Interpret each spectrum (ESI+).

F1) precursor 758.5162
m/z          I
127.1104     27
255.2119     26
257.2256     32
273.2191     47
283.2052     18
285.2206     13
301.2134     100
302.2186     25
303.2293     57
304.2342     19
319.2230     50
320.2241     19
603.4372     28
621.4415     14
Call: Peaks explained: 303.2293 C20H31O2+, 301.2134 C20H29O2+. Best ion formula, uncertain: C44H72NO9+. Estimated probability 0.50. Retention 22.5 min.

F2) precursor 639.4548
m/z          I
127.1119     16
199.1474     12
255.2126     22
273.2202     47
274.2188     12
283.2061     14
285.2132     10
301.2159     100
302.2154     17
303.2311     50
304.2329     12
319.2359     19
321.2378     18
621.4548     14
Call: The ion is C40H63O6+. A better scan would help confirm this. Estimated probability 0.91. Retention 22.8 min.

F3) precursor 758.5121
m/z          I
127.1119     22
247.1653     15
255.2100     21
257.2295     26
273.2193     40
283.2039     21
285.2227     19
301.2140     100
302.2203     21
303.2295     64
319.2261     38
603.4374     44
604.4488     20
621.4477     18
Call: Peaks explained: 319.2261 C20H31O3+, 303.2295 C20H31O2+, 301.2140 C20H29O2+, 273.2193 C19H29O+. Best ion formula, uncertain: C44H72NO9+. Estimated probability 0.50. Retention 23.0 min.

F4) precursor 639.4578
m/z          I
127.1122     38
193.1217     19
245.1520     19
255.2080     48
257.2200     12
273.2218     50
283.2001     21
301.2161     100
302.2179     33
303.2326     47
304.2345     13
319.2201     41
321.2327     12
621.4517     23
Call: Fragment formulas: 303.2326 C20H31O2+, 301.2161 C20H29O2+, 273.2218 C19H29O+, 255.2080 C19H27+. Best ion formula, uncertain: C40H63O6+. Estimated probability 0.65. Retention 22.6 min.

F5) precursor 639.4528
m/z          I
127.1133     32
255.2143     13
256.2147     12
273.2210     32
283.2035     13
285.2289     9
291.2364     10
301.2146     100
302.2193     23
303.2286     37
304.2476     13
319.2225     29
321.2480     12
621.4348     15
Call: The ion is C40H63O6+. A better scan would help confirm this. Estimated probability 0.91. Retention 22.8 min.

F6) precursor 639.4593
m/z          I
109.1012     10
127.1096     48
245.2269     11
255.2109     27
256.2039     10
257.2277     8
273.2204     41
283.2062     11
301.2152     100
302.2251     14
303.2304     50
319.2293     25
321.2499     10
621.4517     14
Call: Assigned ions: 303.2304 C20H31O2+, 301.2152 C20H29O2+. Best ion formula, uncertain: C40H63O6+. Estimated probability 0.77. Retention 22.8 min.

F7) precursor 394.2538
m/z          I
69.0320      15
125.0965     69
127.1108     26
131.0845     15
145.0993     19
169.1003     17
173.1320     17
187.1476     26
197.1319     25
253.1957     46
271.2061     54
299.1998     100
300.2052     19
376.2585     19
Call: Assigned ions: 299.1998 C20H27O2+, 271.2061 C19H27O+, 253.1957 C19H25+, 187.1476 C14H19+, 127.1108 C8H15O+, 125.0965 C8H13O+. Best ion formula, uncertain: C22H36NO5+. Estimated probability 0.68. Retention 15.0 min.

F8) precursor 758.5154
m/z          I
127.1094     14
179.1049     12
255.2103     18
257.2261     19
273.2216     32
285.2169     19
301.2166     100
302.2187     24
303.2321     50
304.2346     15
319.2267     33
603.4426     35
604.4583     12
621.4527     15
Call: Peaks explained: 603.4426 C33H63O9+, 303.2321 C20H31O2+, 301.2166 C20H29O2+. Best ion formula, uncertain: C44H72NO9+. Estimated probability 0.50. Retention 23.0 min.

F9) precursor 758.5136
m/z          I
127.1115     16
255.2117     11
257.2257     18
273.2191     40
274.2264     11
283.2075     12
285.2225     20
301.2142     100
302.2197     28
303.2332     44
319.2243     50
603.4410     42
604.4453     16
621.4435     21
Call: Main product ions: 603.4410 C33H63O9+, 319.2243 C20H31O3+, 303.2332 C20H31O2+, 301.2142 C20H29O2+. Best ion formula, uncertain: C44H72NO9+. Estimated probability 0.50. Retention 22.5 min.

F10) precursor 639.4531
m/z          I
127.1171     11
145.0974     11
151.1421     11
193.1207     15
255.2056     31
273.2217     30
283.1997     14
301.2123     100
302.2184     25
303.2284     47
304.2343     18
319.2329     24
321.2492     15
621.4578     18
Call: The ion is C40H63O6+. A better scan would help confirm this. Some main peaks are unassigned, so the spectrum may be mixed. Retention 22.8 min.

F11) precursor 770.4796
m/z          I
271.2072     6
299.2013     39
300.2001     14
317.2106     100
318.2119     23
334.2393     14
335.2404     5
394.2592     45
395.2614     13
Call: Best ion formula, uncertain: C44H68NO10+. Estimated probability 0.65. Retention 14.9 min.

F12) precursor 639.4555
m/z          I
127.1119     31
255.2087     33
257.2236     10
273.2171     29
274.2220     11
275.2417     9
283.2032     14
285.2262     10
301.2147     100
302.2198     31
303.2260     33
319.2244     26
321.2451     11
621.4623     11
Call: Best ion formula, uncertain: C40H63O6+. A better scan would help confirm this. Estimated probability 0.90. Retention 22.6 min.

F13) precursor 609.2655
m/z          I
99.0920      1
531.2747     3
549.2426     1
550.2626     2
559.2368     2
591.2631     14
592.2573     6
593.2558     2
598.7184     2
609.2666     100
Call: Best ion formula, uncertain: C32H42NaO10+. A better scan would help confirm this. Retention 20.7 min.

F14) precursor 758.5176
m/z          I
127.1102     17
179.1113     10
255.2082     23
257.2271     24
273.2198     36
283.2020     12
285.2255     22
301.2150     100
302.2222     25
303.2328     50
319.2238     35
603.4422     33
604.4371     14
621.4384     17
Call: Fragments: 303.2328 C20H31O2+, 301.2150 C20H29O2+. Best ion formula, uncertain: C44H72NO9+. Estimated probability 0.50. Retention 22.5 min.

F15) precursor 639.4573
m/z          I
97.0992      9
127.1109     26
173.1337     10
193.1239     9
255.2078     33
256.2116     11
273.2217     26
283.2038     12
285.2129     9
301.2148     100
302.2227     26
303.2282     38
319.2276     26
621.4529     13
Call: Peaks explained: 303.2282 C20H31O2+, 301.2148 C20H29O2+, 255.2078 C19H27+. Best ion formula, uncertain: C40H63O6+. Estimated probability 0.72. Retention 22.7 min.

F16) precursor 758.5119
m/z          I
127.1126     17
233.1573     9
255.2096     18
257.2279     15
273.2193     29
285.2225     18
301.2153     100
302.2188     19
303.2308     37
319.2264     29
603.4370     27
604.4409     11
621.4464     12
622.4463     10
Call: Peaks explained: 319.2264 C20H31O3+, 303.2308 C20H31O2+, 301.2153 C20H29O2+, 285.2225 C20H29O+, 273.2193 C19H29O+, 255.2096 C19H27+. Best ion formula, uncertain: C44H72NO9+. Estimated probability 0.50. Retention 22.5 min.

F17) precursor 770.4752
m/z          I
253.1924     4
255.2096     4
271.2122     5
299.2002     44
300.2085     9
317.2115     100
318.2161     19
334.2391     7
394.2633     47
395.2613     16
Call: Main product ions: 317.2115 C20H29O3+, 299.2002 C20H27O2+. Best ion formula, uncertain: C44H68NO10+. Estimated probability 0.65. Retention 14.9 min.
Ranked candidates for C44H64O10 [M+NH4]+: CC(=O)OC1CC2(C)OC2CCC2(C)OC2CC2CC3=C(CCC4(O3)C(=O)CC3CC5OC5(C)CCC5OC5(C)CC(OC(C)=O)C4C3(C)C)C1C2(C)C, p=44% | none of these, p=56%

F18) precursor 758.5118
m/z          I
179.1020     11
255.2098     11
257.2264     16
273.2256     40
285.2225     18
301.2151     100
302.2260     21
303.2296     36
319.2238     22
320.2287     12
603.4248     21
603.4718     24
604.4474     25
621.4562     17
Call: Best ion formula, uncertain: C44H72NO9+. Estimated probability 0.50. Retention 22.9 min.

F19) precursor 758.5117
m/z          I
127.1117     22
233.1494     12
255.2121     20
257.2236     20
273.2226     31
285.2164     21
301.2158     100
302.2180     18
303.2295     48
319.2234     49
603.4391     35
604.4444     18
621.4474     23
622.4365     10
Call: Peaks explained: 319.2234 C20H31O3+, 303.2295 C20H31O2+, 301.2158 C20H29O2+. Best ion formula, uncertain: C44H72NO9+. Estimated probability 0.50. Retention 22.5 min.

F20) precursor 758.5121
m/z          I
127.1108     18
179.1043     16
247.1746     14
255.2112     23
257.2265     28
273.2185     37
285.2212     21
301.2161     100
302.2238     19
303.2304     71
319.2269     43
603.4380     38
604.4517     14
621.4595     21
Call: Assigned ions: 319.2269 C20H31O3+, 303.2304 C20H31O2+, 301.2161 C20H29O2+. Best ion formula, uncertain: C44H72NO9+. Estimated probability 0.50. Retention 22.9 min.

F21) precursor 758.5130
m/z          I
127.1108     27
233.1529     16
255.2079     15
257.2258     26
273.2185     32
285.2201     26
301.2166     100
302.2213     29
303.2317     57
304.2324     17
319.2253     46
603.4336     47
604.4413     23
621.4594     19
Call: Assigned ions: 319.2253 C20H31O3+, 303.2317 C20H31O2+, 301.2166 C20H29O2+. Best ion formula, uncertain: C44H72NO9+. Estimated probability 0.50. Retention 23.0 min.

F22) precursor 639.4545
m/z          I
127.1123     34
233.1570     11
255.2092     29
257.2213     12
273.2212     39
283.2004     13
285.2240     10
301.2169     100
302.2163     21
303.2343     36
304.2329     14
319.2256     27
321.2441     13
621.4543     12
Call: Best ion formula, uncertain: C40H63O6+. A better scan would help confirm this. Estimated probability 0.87. Retention 22.7 min.

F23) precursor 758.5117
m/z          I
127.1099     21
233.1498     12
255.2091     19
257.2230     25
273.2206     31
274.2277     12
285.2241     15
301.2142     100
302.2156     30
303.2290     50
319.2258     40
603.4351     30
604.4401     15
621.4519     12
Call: Fragment formulas: 319.2258 C20H31O3+, 303.2290 C20H31O2+, 301.2142 C20H29O2+, 273.2206 C19H29O+. Best ion formula, uncertain: C44H72NO9+. Estimated probability 0.50. Retention 22.5 min.

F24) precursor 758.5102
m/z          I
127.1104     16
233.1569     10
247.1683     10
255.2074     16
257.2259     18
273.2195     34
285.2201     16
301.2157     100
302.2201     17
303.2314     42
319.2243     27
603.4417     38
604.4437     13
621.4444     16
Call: Assigned ions: 303.2314 C20H31O2+, 301.2157 C20H29O2+. Best ion formula, uncertain: C44H72NO9+. Estimated probability 0.50. Retention 23.0 min.

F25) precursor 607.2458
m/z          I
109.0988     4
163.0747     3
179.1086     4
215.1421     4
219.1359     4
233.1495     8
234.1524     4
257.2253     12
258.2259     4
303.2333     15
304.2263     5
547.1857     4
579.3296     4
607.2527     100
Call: Best ion formula, uncertain: C32H40NaO10+. A better scan would help confirm this. Estimated probability 0.62. Retention 19.2 min.

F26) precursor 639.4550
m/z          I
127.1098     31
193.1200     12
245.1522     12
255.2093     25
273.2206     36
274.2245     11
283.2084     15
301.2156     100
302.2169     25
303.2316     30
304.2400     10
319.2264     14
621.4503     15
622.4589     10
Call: The ion is C40H63O6+. A better scan would help confirm this. Estimated probability 0.91. Retention 22.8 min.

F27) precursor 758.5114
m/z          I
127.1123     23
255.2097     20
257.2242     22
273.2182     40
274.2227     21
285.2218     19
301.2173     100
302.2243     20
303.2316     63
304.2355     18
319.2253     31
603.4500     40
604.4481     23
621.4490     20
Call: Main product ions: 603.4500 C33H63O9+, 319.2253 C20H31O3+, 303.2316 C20H31O2+, 301.2173 C20H29O2+, 273.2182 C19H29O+, 127.1123 C8H15O+. Best ion formula, uncertain: C44H72NO9+. Estimated probability 0.50. Retention 23.0 min.

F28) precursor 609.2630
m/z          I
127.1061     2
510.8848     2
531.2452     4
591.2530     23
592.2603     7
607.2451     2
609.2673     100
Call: Best ion formula, uncertain: C32H42NaO10+. A better scan would help confirm this. Estimated probability 0.74. Retention 20.7 min.

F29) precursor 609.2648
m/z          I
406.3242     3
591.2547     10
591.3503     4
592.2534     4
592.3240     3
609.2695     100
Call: Best ion formula, uncertain: C32H42NaO10+. A better scan would help confirm this. Estimated probability 0.78. Retention 20.6 min.

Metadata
Organism: Eremophila obliquisepala
Instrument: micrOTOF-Q II
Sample metadata: phylogenetic clade: h12; material: leaf extract; setting: eremean
Project: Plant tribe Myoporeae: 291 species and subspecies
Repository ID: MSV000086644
